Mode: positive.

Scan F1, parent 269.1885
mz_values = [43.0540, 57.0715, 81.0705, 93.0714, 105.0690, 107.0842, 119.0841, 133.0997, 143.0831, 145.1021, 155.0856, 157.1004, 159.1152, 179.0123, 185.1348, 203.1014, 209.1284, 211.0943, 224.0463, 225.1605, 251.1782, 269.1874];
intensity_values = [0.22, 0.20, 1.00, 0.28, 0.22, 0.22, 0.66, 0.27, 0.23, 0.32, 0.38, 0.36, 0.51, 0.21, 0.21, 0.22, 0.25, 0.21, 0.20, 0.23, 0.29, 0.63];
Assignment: Precursor loses H2O to 251.1782. Fragments with one fitting formula: 157.1004 C12H13+, 155.0856 C12H11+, 105.0690 C8H9+, 43.0540 C3H7+. Formula: undetermined. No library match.

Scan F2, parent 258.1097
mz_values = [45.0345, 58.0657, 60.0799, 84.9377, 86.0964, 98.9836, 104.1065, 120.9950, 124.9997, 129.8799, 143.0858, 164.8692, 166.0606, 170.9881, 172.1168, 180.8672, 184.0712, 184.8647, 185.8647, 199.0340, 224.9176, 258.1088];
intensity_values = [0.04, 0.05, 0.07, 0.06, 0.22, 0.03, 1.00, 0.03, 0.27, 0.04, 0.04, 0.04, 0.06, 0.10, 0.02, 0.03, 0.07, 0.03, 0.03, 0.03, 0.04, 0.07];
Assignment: Fragments with one fitting formula: 104.1065 C5H14NO+, 86.0964 C5H12N+. Possible markers: 104.1065 (choline). Tentative formulas, best first: C8H21NO6P+ 0.38. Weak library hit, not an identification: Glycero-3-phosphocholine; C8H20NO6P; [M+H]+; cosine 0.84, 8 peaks.

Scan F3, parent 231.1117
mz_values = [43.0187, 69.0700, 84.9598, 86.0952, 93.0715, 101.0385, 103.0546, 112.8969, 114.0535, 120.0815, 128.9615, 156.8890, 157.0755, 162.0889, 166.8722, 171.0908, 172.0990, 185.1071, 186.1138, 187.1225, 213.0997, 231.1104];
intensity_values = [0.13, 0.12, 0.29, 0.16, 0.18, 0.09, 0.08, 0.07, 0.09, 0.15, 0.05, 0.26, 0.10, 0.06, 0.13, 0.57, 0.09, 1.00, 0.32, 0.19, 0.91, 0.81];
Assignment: Precursor loses CO2 to 187.1225, CH2O2 to 185.1071, C2H4O2 to 171.0908. Fragments with one fitting formula: 171.0908 C11H11N2+, 157.0755 C10H9N2+, 103.0546 C8H7+, 101.0385 C8H5+, 69.0700 C5H9+. Formula: undetermined. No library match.

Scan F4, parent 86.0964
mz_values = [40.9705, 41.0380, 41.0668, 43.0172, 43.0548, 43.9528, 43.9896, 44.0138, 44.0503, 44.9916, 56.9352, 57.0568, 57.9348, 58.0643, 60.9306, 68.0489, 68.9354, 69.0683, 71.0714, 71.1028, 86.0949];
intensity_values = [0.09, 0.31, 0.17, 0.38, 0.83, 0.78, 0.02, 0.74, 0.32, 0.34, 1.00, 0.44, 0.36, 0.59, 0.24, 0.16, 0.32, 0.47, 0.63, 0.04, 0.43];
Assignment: C5H12N+; most likely C5H11N as [M+H]+. No structure assigned. Much of the strong signal is not assigned to this ion.

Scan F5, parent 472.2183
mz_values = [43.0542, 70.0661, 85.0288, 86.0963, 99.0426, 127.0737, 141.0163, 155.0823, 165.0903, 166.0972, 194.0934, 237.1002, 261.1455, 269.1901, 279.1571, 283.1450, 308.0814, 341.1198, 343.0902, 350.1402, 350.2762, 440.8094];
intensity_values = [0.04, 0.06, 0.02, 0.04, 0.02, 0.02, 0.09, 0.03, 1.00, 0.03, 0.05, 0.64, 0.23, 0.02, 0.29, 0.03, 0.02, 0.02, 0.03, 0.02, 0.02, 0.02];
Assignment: Formula: undetermined. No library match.

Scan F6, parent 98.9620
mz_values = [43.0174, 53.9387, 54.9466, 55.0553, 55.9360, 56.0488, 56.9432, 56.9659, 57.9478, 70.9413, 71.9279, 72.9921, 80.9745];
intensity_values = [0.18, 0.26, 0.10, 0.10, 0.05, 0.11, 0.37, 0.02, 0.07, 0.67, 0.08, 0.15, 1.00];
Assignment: Likely inorganic or metal-containing ion.

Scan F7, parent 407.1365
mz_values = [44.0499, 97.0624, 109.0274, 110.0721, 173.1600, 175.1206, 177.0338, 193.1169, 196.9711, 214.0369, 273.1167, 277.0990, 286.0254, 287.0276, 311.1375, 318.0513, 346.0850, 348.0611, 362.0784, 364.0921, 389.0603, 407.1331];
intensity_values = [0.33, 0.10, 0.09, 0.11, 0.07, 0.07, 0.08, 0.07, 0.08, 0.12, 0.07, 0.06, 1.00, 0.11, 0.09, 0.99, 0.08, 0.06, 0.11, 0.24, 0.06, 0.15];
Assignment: Ion formula C20H24ClN2O5+; adduct and structure open. Class: Pyridines and derivatives.
Peak assignments: 407.1331 C20H24ClN2O5+ (precursor) | 362.0784 C18H17ClNO5+ (loss of C2H7N) | 318.0513 C16H13ClNO4+ (loss of C4H11NO) | 311.1375 C18H19N2O3+ (loss of C2H5ClO2) | 277.0990 C16H18ClO2+ | 214.0369 C11H6N2O3+• | 193.1169 C7H17N2O4+ | 109.0274 C6H5O2+ | 44.0499 C2H6N+

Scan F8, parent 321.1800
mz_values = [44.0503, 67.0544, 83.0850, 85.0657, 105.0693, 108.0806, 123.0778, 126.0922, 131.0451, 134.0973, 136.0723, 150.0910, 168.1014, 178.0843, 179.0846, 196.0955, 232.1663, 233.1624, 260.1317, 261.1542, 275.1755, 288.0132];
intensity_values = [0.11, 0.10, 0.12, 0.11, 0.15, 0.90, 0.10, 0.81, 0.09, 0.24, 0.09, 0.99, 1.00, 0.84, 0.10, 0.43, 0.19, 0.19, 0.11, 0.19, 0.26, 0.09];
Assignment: C17H25N2O4+; most likely C17H24N2O4 as [M+H]+. No structure assigned.
Peak assignments: 275.1755 C16H23N2O2+ (loss of CH2O2) | 196.0955 C10H14NO3+ | 179.0846 C14H11+ | 168.1014 C9H14NO2+ | 150.0910 C9H12NO+ | 131.0451 C4H7N2O3+ | 108.0806 C7H10N+ | 105.0693 C8H9+ | 83.0850 C6H11+ | 67.0544 C5H7+ | 44.0503 C2H6N+

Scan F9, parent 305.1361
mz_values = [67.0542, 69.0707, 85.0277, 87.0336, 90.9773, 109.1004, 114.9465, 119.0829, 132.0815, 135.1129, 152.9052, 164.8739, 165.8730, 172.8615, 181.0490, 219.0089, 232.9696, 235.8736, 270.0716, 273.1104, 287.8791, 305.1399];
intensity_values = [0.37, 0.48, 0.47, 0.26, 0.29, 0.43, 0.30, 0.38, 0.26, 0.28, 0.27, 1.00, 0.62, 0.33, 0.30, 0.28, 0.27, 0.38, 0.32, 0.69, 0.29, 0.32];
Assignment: Precursor loses CH4O to 273.1104. Fragments with one fitting formula: 135.1129 C5H15N2O2+, 109.1004 C8H13+, 85.0277 C4H5O2+, 67.0542 C5H7+. Formula: undetermined. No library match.

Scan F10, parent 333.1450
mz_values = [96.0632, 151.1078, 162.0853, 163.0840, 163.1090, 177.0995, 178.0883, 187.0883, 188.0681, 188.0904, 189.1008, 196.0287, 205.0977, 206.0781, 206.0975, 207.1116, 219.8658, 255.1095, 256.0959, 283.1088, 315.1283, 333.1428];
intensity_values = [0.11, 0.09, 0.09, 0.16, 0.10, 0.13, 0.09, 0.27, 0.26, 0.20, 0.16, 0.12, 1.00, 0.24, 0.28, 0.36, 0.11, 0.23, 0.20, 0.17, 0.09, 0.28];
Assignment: Precursor loses C6H10O4 to 187.0883. Fragments with one fitting formula: 151.1078 C5H15N2O3+. Formula: undetermined. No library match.

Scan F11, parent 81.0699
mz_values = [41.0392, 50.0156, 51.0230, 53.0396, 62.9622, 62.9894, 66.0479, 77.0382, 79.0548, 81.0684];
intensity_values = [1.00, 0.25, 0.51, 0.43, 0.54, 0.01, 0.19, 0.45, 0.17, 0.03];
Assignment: Ion formula probably C6H9+.

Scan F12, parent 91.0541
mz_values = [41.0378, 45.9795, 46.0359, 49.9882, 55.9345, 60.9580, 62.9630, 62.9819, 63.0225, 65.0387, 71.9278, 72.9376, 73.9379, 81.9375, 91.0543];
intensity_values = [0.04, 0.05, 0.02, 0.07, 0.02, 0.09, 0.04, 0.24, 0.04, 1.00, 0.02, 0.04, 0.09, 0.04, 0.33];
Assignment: Ion formula probably C7H7+. May be an in-source fragment.
Peak assignments: 91.0543 C7H7+ (precursor) | 65.0387 C5H5+ (loss of C2H2)

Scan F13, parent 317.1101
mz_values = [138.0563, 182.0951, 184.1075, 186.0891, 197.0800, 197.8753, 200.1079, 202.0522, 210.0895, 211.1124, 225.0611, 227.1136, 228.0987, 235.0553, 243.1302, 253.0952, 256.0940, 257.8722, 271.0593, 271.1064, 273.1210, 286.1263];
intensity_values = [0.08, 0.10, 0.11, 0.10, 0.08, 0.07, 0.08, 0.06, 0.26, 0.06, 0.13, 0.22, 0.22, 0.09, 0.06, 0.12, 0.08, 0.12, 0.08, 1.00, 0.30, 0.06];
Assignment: Precursor loses CO2 to 273.1210, CH2O2 + H2O to 253.0952. Formula: undetermined. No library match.

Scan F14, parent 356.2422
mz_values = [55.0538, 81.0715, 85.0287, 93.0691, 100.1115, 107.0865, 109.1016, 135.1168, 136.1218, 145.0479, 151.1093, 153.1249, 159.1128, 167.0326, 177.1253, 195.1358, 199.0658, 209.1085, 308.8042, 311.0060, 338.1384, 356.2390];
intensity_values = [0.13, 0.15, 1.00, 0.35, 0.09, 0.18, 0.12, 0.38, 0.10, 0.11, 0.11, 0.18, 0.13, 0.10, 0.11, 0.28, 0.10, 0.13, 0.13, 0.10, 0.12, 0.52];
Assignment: Fragments with one fitting formula: 135.1168 C10H15+, 100.1115 C6H14N+, 93.0691 C7H9+, 85.0287 C4H5O2+, 55.0538 C4H7+. Formula: undetermined. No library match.

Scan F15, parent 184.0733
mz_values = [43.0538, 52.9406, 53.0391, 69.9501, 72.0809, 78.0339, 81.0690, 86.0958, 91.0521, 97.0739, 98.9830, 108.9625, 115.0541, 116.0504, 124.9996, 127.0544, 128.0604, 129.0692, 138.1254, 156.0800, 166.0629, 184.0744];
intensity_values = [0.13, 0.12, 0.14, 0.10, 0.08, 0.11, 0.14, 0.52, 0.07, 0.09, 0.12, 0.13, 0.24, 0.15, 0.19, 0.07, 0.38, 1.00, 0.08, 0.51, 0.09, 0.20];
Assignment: Ion formula probably C5H15NO4P+. The call may need more than this one scan.

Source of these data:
Sample origin: Homo sapiens
MS platform: 6545 Q-TOF LC/MS
Study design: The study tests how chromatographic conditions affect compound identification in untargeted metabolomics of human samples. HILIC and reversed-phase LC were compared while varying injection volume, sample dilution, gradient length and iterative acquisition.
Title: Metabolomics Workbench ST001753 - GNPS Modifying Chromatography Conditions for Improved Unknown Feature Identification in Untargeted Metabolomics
Keywords: GNPS
Repository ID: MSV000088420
